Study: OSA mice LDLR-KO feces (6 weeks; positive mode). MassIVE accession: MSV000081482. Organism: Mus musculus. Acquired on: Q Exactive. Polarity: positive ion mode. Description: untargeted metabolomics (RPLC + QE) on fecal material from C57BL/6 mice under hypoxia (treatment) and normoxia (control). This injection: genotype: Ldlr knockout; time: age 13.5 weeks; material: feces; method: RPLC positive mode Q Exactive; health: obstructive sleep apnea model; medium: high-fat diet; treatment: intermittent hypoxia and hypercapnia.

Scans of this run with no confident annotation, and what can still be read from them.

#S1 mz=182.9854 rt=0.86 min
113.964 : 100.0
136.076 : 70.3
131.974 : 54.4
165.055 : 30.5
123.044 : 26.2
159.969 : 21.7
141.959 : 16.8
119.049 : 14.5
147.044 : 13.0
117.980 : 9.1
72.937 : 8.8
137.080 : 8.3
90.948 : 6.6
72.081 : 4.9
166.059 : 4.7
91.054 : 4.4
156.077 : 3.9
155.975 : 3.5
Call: Likely iron adduct ion: FeC5H7N2O2+.

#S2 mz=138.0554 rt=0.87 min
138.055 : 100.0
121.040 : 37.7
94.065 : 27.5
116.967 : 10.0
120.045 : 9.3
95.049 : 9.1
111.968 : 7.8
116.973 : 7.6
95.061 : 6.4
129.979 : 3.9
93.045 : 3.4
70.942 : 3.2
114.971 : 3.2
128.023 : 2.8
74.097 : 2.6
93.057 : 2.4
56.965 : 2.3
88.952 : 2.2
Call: The ion is C7H8NO2+.

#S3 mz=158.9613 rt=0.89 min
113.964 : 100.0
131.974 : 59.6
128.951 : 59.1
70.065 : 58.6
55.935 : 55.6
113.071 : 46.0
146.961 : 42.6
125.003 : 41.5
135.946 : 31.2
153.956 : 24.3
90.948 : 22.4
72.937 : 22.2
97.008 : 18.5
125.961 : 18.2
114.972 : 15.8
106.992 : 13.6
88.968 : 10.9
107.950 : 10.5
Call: Likely inorganic or metal-containing ion.
